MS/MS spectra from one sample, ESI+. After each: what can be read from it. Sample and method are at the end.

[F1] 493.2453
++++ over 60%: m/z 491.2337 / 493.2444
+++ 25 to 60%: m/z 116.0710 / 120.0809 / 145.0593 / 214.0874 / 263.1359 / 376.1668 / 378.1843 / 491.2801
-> Low-mass fragments fit 116.0710 C5H10NO2+. Retention 188 s.

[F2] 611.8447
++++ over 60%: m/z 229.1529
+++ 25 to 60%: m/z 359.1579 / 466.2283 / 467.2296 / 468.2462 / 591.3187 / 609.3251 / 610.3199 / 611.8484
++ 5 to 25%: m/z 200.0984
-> Unassigned. Retention 227 s.

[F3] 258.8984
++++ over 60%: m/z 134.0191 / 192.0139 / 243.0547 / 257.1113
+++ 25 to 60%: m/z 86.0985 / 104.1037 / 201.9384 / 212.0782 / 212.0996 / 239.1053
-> Likely inorganic or metal-containing ion. A better scan would help confirm this. Confidence 0.78. Retention 17 s.

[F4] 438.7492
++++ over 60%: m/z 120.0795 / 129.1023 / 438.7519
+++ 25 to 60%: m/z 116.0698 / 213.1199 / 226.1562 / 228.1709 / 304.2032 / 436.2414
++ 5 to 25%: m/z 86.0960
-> Low-mass fragments fit 116.0698 C5H10NO2+, 86.0960 C5H12N+. Often a marker: 86.0960 (leucine or isoleucine immonium); isomers are possible. Retention 158 s.

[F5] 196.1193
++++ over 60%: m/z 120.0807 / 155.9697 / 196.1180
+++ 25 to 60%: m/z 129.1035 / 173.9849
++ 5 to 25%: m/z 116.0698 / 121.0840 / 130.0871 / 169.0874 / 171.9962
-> Low-mass fragments fit 130.0871 C6H12NO2+. Retention 120 s.

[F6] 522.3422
++++ over 60%: m/z 486.3223 [C29H44NO5+ loss of 2 H2O] / 504.3322 [C29H46NO6+ loss of H2O]
+++ 25 to 60%: m/z 148.0601 [C5H10NO4+] / 321.2595 [C17H37O5+] / 339.2718 / 519.3338 / 522.3414 [precursor]
++ 5 to 25%: m/z 133.1008 [C10H13+] / 147.1142 [C11H15+] / 505.3339
-> Ion formula probably C29H48NO7+. Likely class: Steroids and steroid derivatives. Confidence 0.76. Retention 348 s.
Possible structures for C29H47NO7 [M+H]+ (probability): CC(CCC(=O)OC(=O)C(N)CCC(=O)O)C1CCC2C3C(O)CC4CC(O)CCC4(C)C3CCC12C: 0.20 | Glutamate conjugated chenodeoxycholic acid, CC(CCC(=O)NC(CCC(=O)O)C(=O)O)C1CCC2C3C(O)CC4CC(O)CCC4(C)C3CCC12C: 0.04 | something else: 0.76

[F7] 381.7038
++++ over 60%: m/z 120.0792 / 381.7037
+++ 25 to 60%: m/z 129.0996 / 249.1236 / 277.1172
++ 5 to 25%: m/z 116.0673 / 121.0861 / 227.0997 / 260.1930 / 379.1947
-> Not annotated. Retention 149 s.

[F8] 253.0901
++++ over 60%: m/z 137.0440 [C5H5N4O+]
++ 5 to 25%: m/z 110.0698 [C5H8N3+] / 167.0320 [C8H7O4+ loss of C2H6N4] / 189.9609 / 193.0898 / 199.0363 / 208.0581 / 219.0536 / 229.0181 / 231.0880
-> C10H13N4O4+; most likely C10H12N4O4 as [M+H]+. No structure assigned. A better scan would help confirm this. Confidence 0.90. Retention 83 s.
Possible structures for C10H12N4O4 [M+H]+ (probability): Deoxyinosine, O=c1[nH]cnc2c1ncn2C1CC(O)C(CO)O1: 0.13 | something else: 0.87

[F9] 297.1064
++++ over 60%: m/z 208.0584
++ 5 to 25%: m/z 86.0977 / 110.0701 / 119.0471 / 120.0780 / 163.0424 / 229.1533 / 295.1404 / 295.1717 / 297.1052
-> Low-mass fragments fit 86.0977 C5H12N+. Often a marker: 86.0977 (leucine or isoleucine immonium); isomers are possible. Ranked ion formulas (unconfirmed): C13H17N2O6+ 0.24. Retention 122 s.

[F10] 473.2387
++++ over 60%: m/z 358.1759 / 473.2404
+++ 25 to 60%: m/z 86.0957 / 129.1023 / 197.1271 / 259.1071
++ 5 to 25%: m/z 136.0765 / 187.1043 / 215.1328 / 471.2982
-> Low-mass fragments fit 86.0957 C5H12N+. Often a marker: 86.0957 (leucine or isoleucine immonium); isomers are possible. Retention 148 s.

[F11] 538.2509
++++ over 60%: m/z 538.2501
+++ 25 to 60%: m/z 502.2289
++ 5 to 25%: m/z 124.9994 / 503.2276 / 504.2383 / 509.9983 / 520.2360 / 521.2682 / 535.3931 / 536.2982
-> Mass differences fit H2O to 520.2360, 2 H2O to 502.2289. Retention 323 s.

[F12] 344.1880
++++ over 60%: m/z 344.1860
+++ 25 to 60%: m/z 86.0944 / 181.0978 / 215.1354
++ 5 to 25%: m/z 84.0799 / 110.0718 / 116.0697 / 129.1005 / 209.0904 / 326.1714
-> Low-mass fragments fit 116.0697 C5H10NO2+, 86.0944 C5H12N+, 84.0799 C5H10N+. Often a marker: 86.0944 (leucine or isoleucine immonium), 84.0799 (lysine or pipecolate immonium); isomers are possible. Retention 104 s.

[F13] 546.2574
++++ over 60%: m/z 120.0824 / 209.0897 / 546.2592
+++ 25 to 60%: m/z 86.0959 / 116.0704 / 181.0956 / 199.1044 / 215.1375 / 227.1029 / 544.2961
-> Low-mass fragments fit 116.0704 C5H10NO2+, 86.0959 C5H12N+. Often a marker: 86.0959 (leucine or isoleucine immonium); isomers are possible. Retention 157 s.

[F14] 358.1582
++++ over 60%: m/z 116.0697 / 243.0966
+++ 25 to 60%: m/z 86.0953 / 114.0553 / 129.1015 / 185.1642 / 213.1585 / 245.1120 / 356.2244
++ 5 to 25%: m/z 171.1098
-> Low-mass fragments fit 116.0697 C5H10NO2+, 114.0553 C5H8NO2+, 86.0953 C5H12N+. Often a marker: 86.0953 (leucine or isoleucine immonium); isomers are possible. Ranked ion formulas (unconfirmed): C15H24N3O7+ 0.08. Retention 113 s.

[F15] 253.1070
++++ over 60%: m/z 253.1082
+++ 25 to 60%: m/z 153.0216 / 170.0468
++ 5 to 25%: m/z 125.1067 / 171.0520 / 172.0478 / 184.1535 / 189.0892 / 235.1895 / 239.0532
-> Mass differences fit CH2O2 + H2O to 189.0892. Ranked ion formulas (unconfirmed): C14H13N4O+ 0.09. Retention 252 s.

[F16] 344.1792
++++ over 60%: m/z 344.1812 [precursor]
+++ 25 to 60%: m/z 245.1123 [C10H17N2O5+ loss of C5H9NO] / 327.1552 [C15H23N2O6+ loss of NH3]
++ 5 to 25%: m/z 116.0692 [C5H10NO2+] / 171.1509 / 201.1184 / 246.0937 [C10H16NO6+ loss of C5H10N2] / 328.1551 / 342.1661 / 342.2127
-> Ion formula probably C15H26N3O6+. The call may need more than this one scan. Confidence 0.66. Retention 89 s.

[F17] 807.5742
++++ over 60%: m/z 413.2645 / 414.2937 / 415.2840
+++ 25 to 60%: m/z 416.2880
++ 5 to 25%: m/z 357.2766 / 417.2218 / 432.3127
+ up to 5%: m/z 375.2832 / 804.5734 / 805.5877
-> Ion formula probably C48H80NaO8+. Confidence 0.55. Retention 360 s.

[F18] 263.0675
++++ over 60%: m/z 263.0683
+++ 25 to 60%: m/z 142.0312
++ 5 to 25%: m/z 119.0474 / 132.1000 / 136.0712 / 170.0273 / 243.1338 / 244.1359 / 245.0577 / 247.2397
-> Mass differences fit H2O to 245.0577. Ranked ion formulas (unconfirmed): C9H15N2O5S+ 0.15. Retention 90 s.

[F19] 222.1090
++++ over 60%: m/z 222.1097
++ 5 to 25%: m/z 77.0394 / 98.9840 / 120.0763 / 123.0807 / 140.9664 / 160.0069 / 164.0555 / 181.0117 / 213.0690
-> Composition C10H17NNaO3+; not identified further. Another ion of the same compound would help confirm this. Retention 182 s.

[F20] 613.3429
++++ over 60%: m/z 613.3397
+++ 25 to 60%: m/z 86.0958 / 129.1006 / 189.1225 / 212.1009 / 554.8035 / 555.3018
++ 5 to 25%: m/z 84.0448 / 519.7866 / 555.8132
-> Low-mass fragments fit 86.0958 C5H12N+, 84.0448 C4H6NO+. Often a marker: 86.0958 (leucine or isoleucine immonium), 84.0448 (glutamate or glutamine fragment); isomers are possible. Retention 177 s.

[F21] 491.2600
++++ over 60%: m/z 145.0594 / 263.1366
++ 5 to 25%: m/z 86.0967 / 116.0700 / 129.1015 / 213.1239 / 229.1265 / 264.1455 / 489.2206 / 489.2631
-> Low-mass fragments fit 116.0700 C5H10NO2+, 86.0967 C5H12N+. Often a marker: 86.0967 (leucine or isoleucine immonium); isomers are possible. Retention 182 s.

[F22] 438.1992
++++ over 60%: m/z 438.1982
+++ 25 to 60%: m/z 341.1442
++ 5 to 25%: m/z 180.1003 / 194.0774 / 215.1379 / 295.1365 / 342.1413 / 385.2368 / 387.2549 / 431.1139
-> Ion formula probably C22H29N3NaO5+. Another ion of the same compound would help confirm this. Confidence 0.79. Retention 225 s.

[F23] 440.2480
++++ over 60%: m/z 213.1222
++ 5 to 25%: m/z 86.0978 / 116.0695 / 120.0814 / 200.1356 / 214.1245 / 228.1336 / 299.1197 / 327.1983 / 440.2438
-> Low-mass fragments fit 116.0695 C5H10NO2+, 86.0978 C5H12N+. Retention 150 s.

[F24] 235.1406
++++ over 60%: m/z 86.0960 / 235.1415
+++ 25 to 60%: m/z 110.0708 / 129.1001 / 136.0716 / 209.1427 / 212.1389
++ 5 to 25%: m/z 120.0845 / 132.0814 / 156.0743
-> Low-mass fragments fit 86.0960 C5H12N+. Often a marker: 86.0960 (leucine or isoleucine immonium); isomers are possible. Retention 116 s.

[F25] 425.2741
++++ over 60%: m/z 213.1225 [C10H17N2O3+] / 425.2750 [precursor]
+++ 25 to 60%: m/z 116.0689 [C5H10NO2+]
++ 5 to 25%: m/z 86.0947 [C5H12N+] / 120.0793 [C8H10N+] / 211.1081 / 211.1443 [C11H19N2O2+] / 213.1569 [C11H21N2O2+] / 214.1246 / 423.2356
-> Ion formula probably C21H37N4O5+. A better scan would help confirm this. Confidence 0.69. Retention 134 s.

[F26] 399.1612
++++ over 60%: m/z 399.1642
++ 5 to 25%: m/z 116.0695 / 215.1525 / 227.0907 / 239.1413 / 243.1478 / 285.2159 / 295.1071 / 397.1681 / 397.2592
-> Low-mass fragments fit 116.0695 C5H10NO2+. Retention 264 s.

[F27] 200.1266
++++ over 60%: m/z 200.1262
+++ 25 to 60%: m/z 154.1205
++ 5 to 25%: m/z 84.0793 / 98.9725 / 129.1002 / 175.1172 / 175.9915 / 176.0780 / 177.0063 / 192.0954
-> Ion formula probably C10H18NO3+. Retention 99 s.

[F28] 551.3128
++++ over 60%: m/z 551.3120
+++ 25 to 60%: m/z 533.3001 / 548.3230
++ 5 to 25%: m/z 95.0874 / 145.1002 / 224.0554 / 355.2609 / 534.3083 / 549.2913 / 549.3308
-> Mass differences fit H2O to 533.3001. Retention 366 s.

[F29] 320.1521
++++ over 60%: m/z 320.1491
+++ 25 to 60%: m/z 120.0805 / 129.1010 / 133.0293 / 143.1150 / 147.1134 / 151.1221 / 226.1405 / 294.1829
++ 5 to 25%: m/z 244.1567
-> Low-mass fragments fit 120.0805 C8H10N+. Often a marker: 120.0805 (phenylalanine immonium); isomers are possible. Retention 148 s.

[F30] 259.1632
++++ over 60%: m/z 118.0852 [C5H12NO2+]
+++ 25 to 60%: m/z 259.1607 [precursor]
++ 5 to 25%: m/z 84.0811 [C5H10N+] / 86.0945 [C5H12N+] / 88.0405 [C3H6NO2+] / 110.0719 / 114.0896 [C6H12NO+] / 121.0845 [C5H13O3+] / 142.0846 [C7H12NO2+] / 202.0144
-> Ion formula probably C12H23N2O4+. Likely class: Carboxylic acids and derivatives. Confidence 0.55. Retention 138 s.
Possible structures for C12H22N2O4 [M+H]+ (probability): CCCCC(=O)NCC(=O)NC(C(=O)O)C(C)C (in silico): 0.10 | something else: 0.90

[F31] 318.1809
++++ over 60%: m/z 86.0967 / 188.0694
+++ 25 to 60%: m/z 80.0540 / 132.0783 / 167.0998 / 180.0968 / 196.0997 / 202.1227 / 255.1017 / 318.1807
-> Tentatively H-ile-trp-oh, CCC(C)C(N)C(=O)NC(Cc1c[nH]c2ccccc12)C(=O)O or a related isomer (C17H23N3O3, [M+H]+). Retention 189 s.

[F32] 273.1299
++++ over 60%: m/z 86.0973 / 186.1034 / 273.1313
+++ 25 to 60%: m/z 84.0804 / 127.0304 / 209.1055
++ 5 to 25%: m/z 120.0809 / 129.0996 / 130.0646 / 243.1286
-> Low-mass fragments fit 86.0973 C5H12N+, 84.0804 C5H10N+. Often a marker: 86.0973 (leucine or isoleucine immonium), 84.0804 (lysine or pipecolate immonium); isomers are possible. Retention 143 s.

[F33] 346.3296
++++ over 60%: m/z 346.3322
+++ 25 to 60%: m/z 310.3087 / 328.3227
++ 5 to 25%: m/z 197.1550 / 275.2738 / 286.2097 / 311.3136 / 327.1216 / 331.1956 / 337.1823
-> Ion formula probably C20H44NO3+. Retention 364 s.

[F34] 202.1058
++++ over 60%: m/z 202.1043 [precursor]
+++ 25 to 60%: m/z 116.0701 [C5H10NO2+ loss of C4H6O2] / 184.0977 [C9H14NO3+ loss of H2O]
++ 5 to 25%: m/z 110.0707 / 114.0529 [C5H8NO2+ loss of C4H8O2] / 118.9406 / 129.1011 / 138.0843 / 156.0955 / 157.1052
-> Ion formula probably C9H16NO4+. Confidence 0.68. Retention 110 s.
Possible structures for C9H15NO4 [M+H]+ (probability): CC(CO)C(=O)N1CCCC1C(=O)O: 0.19 | something else: 0.81

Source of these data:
Organism: Mus musculus
Instrument: maXis
Study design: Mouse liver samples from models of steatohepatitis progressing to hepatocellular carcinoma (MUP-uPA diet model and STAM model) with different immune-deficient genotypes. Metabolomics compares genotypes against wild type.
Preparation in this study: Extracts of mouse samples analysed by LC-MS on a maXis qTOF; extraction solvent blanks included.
Run details: genotype: wild type; model: MUP-uPA
Study: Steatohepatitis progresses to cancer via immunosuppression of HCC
